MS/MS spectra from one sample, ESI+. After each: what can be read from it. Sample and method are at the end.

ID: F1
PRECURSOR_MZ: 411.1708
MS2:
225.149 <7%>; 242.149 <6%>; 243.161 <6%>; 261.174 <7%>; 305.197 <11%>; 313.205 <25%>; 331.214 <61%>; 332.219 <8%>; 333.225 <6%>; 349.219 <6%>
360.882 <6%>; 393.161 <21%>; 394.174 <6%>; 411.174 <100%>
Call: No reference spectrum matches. No formula scored well. Mass differences fit H2O to 393.161, SO3 to 331.214. Observed at 5.9 min.

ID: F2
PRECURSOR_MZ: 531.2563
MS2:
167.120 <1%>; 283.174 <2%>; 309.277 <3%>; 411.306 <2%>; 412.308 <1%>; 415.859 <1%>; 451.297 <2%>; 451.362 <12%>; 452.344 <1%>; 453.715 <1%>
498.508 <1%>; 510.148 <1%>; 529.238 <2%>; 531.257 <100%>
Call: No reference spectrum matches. No formula scored well. Fragments with one fitting formula: 167.120 C9H15N2O+. Observed at 6.3 min.

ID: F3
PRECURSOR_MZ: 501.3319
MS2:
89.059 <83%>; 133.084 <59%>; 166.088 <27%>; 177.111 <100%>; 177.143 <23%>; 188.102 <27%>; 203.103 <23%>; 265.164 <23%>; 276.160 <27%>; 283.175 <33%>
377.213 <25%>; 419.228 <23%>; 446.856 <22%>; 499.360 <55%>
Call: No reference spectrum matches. No formula scored well. Fragments with one fitting formula: 89.059 C4H9O2+. Possible markers: 89.059 (polyethylene glycol unit). Observed at 6.5 min.

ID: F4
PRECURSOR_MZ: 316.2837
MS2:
88.078 <5%> C4H10NO+; 106.087 <76%> C4H12NO2+; 107.087 <4%> C8H11+; 255.232 <21%> C16H31O2+ (loss of C2H7NO); 298.272 <4%> C18H36NO2+ (loss of H2O); 299.269 <3%>; 316.284 <100%> C18H38NO3+ (precursor)
Call: [M+H]+ of C18H37NO3; probably N,N-bis(2-hydroxyethyl)tetradecanamide, CCCCCCCCCCCCCC(=O)N(CCO)CCO or a near isomer. Observed at 5.9 min.
Possible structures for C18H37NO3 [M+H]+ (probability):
N,N-bis(2-hydroxyethyl)tetradecanamide, CCCCCCCCCCCCCC(=O)N(CCO)CCO: 0.71
other: 0.29

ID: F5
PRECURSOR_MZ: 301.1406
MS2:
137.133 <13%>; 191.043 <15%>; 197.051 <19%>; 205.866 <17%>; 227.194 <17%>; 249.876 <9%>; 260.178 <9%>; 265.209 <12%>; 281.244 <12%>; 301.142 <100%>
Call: Ion formula C16H22NaO4+; adduct and structure open. This ion alone may not settle the call. Observed at 6.3 min.

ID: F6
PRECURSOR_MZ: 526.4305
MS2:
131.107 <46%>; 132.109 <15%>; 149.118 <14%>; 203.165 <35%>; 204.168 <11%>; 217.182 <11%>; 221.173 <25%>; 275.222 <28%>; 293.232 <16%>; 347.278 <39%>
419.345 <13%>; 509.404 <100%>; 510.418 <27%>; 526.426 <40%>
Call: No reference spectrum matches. No formula scored well. Mass differences fit NH3 to 509.404. Observed at 6.4 min.

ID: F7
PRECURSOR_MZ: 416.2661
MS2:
89.058 <16%>; 133.089 <7%>; 151.098 <28%> C6H15O4+; 169.195 <6%> C12H25+; 231.058 <11%>; 259.165 <5%>; 282.277 <8%>; 319.058 <5%>; 319.284 <100%> C18H39O4+ (loss of H3NO3S); 319.382 <6%>
320.289 <39%>; 321.287 <11%>; 337.302 <6%>; 375.227 <6%>
Call: [M+NH4]+ of C18H38O7S; a weak lead is 2-[2-(2-dodecoxyethoxy)ethoxy]ethyl hydrogen sulfate, CCCCCCCCCCCCOCCOCCOCCOS(=O)(=O)O or something close to it. Observed at 6.1 min.
Possible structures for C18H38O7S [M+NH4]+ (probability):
2-[2-(2-dodecoxyethoxy)ethoxy]ethyl hydrogen sulfate, CCCCCCCCCCCCOCCOCCOCCOS(=O)(=O)O: 0.57
other: 0.43

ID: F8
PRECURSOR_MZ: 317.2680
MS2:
97.103 <13%> C7H13+; 111.113 <19%>; 137.140 <11%>; 150.067 <9%>; 165.167 <7%>; 207.205 <9%>; 225.222 <35%> C15H29O+ (loss of C3H8O3); 243.226 <17%>; 244.227 <8%>; 298.902 <10%>
299.257 <100%> C18H35O3+ (loss of H2O); 300.262 <18%>; 307.103 <7%>; 315.172 <8%>
Call: Probably MG 15:0, C18H36O4, as [M+H]+. Observed at 6.8 min.

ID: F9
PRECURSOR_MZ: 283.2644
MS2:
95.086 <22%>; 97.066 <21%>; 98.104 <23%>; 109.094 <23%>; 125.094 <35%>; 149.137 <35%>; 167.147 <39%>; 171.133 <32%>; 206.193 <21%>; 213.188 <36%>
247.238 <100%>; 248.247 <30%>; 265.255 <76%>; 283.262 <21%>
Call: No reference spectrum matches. No formula scored well. Mass differences fit H2O to 265.255. Observed at 6.4 min.

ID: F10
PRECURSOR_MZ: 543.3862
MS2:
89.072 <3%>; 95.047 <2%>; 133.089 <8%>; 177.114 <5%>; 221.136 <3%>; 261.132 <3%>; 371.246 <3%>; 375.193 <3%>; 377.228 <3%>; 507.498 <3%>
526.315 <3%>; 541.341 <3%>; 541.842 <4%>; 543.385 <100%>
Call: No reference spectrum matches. No formula scored well. Fragments with one fitting formula: 89.072 C3H9N2O+. Observed at 6.5 min.

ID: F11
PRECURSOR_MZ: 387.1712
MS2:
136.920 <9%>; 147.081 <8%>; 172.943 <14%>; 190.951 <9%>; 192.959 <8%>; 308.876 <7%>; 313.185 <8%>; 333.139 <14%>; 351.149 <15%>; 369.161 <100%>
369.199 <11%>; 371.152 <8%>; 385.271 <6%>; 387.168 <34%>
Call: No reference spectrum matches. No formula scored well. Mass differences fit H2O to 369.161, 2 H2O to 351.149, 3 H2O to 333.139. Observed at 6.2 min.

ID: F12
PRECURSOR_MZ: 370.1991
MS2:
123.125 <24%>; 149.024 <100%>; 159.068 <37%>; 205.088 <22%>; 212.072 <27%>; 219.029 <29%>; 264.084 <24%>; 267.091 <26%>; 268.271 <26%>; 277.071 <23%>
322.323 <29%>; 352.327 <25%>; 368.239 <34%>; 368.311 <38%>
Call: Ion formula C22H28NO4+; adduct and structure open. This scan alone may not settle the call. Observed at 6.5 min.

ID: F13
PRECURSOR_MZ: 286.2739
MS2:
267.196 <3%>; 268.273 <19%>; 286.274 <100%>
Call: Ion formula C17H36NO2+; adduct and structure open. This scan alone may not settle the call. Observed at 6.3 min.

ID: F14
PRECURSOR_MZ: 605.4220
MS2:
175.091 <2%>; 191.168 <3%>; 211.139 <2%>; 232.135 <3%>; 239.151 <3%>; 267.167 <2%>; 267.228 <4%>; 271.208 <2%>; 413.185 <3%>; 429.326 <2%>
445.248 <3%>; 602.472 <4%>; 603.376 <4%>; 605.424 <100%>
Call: Best ion formula, uncertain: C30H62NaO10+. This ion alone may not settle the call. Observed at 6.6 min.

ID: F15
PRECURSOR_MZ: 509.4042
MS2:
89.059 <14%>; 131.107 <100%> C7H15O2+; 145.123 <10%> C8H17O2+; 149.117 <68%> C7H17O3+; 150.120 <10%>; 203.162 <81%> C11H23O3+; 221.176 <14%> C11H25O4+; 222.180 <17%>; 275.220 <24%> C15H31O4+; 293.236 <16%> C15H33O5+
347.275 <9%> C19H39O5+; 365.299 <9%>; 507.512 <11%>; 509.403 <76%> C27H57O8+ (precursor)
Call: Best ion formula, uncertain: C27H57O8+. This scan alone may not settle the call. Observed at 6.4 min.
Possible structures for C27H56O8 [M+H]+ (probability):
OCCCCOCCCCOCCCCOCCCCOCCCCOCCCCOCCCO (in silico): 0.10
other: 0.90

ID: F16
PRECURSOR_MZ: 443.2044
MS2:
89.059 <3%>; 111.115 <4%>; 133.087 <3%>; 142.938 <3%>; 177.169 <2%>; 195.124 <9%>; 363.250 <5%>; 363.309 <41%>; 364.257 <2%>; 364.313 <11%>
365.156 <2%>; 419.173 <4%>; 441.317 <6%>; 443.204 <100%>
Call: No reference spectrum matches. No formula scored well. Mass differences fit SO3 to 363.250. Fragments with one fitting formula: 89.059 C4H9O2+. Observed at 6.1 min.

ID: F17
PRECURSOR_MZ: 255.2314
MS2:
97.103 <26%>; 121.100 <27%> C9H13+; 129.126 <15%> C8H17O+; 139.109 <16%>; 141.169 <18%>; 149.132 <28%>; 153.126 <18%> C10H17O+; 157.167 <18%>; 171.182 <15%>; 185.155 <35%> C11H21O2+ (loss of C5H10)
219.211 <100%> C16H27+ (loss of 2 H2O); 220.210 <25%>; 237.221 <50%> C16H29O+ (loss of H2O); 255.230 <34%> C16H31O2+ (precursor)
Call: C16H31O2+; most likely C16H30O2 as [M+H]+. No structure assigned. Observed at 6.0 min.
Possible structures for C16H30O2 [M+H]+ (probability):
5-hexadecanolide, CCCCCCCCCCCC1CCCC(=O)O1: 0.10
9-octyloxonan-2-one, CCCCCCCCC1CCCCCCC(=O)O1: 0.03
other: 0.87

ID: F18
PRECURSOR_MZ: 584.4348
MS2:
87.041 <7%>; 111.084 <8%>; 147.099 <9%>; 178.110 <9%>; 196.081 <8%> C6H14NO6+; 227.202 <100%> C14H27O2+; 228.205 <23%>; 270.251 <17%>; 314.148 <7%> C11H24NO9+; 421.186 <11%>
552.321 <8%>; 563.840 <9%>; 581.263 <7%>; 584.440 <91%> C29H62NO10+ (precursor)
Call: [M+NH4]+ of C29H58O10; a weak lead is CCCCCCCCCCCC(=O)OCCOCCOCCOCCOCCOCCOCCOCCOC or something close to it. Likely class: Fatty Acyls. This scan alone may not settle the call. Observed at 6.8 min.
Possible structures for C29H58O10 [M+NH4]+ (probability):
CCCCCCCCCCCC(=O)OCCOCCOCCOCCOCCOCCOCCOCCOC: 0.67
other: 0.33

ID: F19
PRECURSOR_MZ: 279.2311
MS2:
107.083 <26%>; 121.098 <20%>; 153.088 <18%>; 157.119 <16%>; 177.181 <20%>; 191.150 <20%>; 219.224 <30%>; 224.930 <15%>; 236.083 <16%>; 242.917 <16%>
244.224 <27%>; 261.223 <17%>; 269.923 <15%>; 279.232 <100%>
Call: Ion formula C18H31O2+; adduct and structure open. This scan alone may not settle the call. Much of the strong signal is not assigned to this ion. Observed at 6.3 min.

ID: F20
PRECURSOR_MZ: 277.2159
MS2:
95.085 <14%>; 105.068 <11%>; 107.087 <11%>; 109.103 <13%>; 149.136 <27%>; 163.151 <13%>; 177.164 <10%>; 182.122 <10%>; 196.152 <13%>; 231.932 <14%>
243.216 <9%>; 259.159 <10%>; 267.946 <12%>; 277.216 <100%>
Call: Best ion formula, uncertain: C18H29O2+. This scan alone may not settle the call. Observed at 5.9 min.

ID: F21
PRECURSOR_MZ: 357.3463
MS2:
89.059 <4%>; 107.070 <32%>; 187.031 <5%>; 193.196 <3%>; 276.263 <5%>; 296.293 <88%> C19H38NO+ (loss of C2H7NO); 297.299 <24%>; 357.348 <100%> C21H45N2O2+ (precursor)
Call: Best ion formula, uncertain: C21H45N2O2+. Observed at 5.9 min.
Possible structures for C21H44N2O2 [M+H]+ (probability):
3-(hexadecanoylamino)-N,N-dimethylpropan-1-amine oxide, CCCCCCCCCCCCCCCC(=O)NCCC[N+](C)(C)[O-]: 0.13
N-[3-(2-hydroxyethylamino)propyl]hexadecanamide, CCCCCCCCCCCCCCCC(=O)NCCCNCCO: 0.08
N-[2-(2-hydroxyethylamino)ethyl]heptadecanamide, CCCCCCCCCCCCCCCCC(=O)NCCNCCO: 0.04
other: 0.75

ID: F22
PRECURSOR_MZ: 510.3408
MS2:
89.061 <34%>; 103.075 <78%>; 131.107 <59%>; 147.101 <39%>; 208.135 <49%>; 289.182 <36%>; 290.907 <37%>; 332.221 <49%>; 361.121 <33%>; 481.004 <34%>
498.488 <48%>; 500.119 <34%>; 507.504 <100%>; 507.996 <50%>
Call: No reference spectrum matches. No formula scored well. Fragments with one fitting formula: 89.061 C4H9O2+. Possible markers: 89.061 (polyethylene glycol unit). Observed at 5.9 min.

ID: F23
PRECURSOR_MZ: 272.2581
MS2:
83.086 <2%> C6H11+; 96.093 <2%>; 110.104 <1%>; 111.113 <1%>; 123.111 <2%>; 212.209 <1%>; 219.214 <1%>; 235.178 <1%>; 237.219 <4%> C16H29O+ (loss of H2O + NH3); 254.248 <4%> C16H32NO+ (loss of H2O)
255.233 <11%> C16H31O2+ (loss of NH3); 270.067 <2%>; 270.313 <2%>; 272.258 <100%> C16H34NO2+ (precursor)
Call: C16H34NO2+; most likely C16H33NO2 as [M+H]+. No structure assigned. Observed at 6.1 min.

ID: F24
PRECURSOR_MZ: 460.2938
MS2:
85.106 <9%>; 99.113 <8%>; 117.092 <8%> C6H13O2+; 133.086 <6%> C6H13O3+; 195.131 <12%>; 275.119 <6%>; 331.049 <6%>; 340.192 <8%>; 355.230 <6%> C16H35O8+; 363.310 <100%> C20H43O5+ (loss of H3NO3S)
364.317 <18%>; 365.154 <7%>; 380.340 <10%>; 457.318 <7%>
Call: [M+NH4]+ of C20H42O8S; a weak lead is CCCCCCCCCCCCOCCOCCOCCOCCOS(=O)(=O)O or something close to it. This scan alone may not settle the call. Observed at 6.2 min.
Possible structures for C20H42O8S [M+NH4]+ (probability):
CCCCCCCCCCCCOCCOCCOCCOCCOS(=O)(=O)O: 0.52
other: 0.48

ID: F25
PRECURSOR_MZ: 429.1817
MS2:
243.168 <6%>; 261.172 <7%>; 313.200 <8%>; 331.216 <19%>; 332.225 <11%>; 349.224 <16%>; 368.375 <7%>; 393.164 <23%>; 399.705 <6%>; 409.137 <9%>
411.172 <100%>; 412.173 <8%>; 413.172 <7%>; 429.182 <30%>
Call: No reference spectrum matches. Candidate ion formulas, none certain: C18H29N4O6S+, score 0.09. Mass differences fit H2O to 411.172, 2 H2O to 393.164, SO3 to 349.224. Observed at 6.0 min.

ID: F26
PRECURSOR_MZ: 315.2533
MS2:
109.101 <26%> C8H13+; 121.100 <11%> C9H13+; 139.114 <10%>; 163.146 <10%>; 167.137 <11%>; 205.195 <74%> C15H25+; 206.199 <27%>; 207.203 <11%>; 223.206 <100%> C15H27O+ (loss of C3H8O3); 241.214 <17%> C15H29O2+ (loss of C3H6O2)
283.165 <14%>; 297.245 <40%> C18H33O3+ (loss of H2O); 298.251 <15%>; 315.255 <36%> C18H35O4+ (precursor)
Call: C18H35O4+; most likely C18H34O4 as [M+H]+. No structure assigned. Observed at 6.4 min.

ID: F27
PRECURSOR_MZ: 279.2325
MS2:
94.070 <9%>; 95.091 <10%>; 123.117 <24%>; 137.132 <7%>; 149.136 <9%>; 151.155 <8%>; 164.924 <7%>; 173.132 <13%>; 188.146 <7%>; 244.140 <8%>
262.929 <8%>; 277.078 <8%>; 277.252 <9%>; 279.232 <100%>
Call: Best ion formula, uncertain: C18H31O2+. Observed at 5.9 min.

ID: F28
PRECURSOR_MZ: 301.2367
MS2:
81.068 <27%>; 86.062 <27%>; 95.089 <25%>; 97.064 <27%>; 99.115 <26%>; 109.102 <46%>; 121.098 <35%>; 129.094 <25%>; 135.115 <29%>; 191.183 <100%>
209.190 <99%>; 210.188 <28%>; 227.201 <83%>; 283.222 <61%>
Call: Best ion formula, uncertain: C17H33O4+. This scan alone may not settle the call. Observed at 6.1 min.

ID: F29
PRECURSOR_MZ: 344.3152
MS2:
88.078 <5%>; 106.086 <54%> C4H12NO2+; 106.107 <4%>; 107.089 <6%>; 151.148 <3%> C11H19+; 242.243 <2%>; 259.156 <3%>; 283.263 <15%> C18H35O2+ (loss of C2H7NO); 284.262 <5%> C17H34NO2+ (loss of C3H8O); 326.303 <5%> C20H40NO2+ (loss of H2O)
327.876 <4%>; 333.653 <3%>; 342.275 <2%>; 344.316 <100%> C20H42NO3+ (precursor)
Call: Best ion formula, uncertain: C20H42NO3+. This scan alone may not settle the call. Observed at 6.6 min.
Possible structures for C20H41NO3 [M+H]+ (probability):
N-[2-(2-hydroxyethoxy)ethyl]hexadecanamide, CCCCCCCCCCCCCCCC(=O)NCCOCCO: 0.14
other: 0.86

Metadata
Organism or sample type: Homo sapiens
MS platform: maXis
Run details: method: C18 reverse phase, ESI positive, maXis; clinical group: healthy; extract: ethanol-water 1:1; material: facial skin swab
Data set: Shiseido skin samples
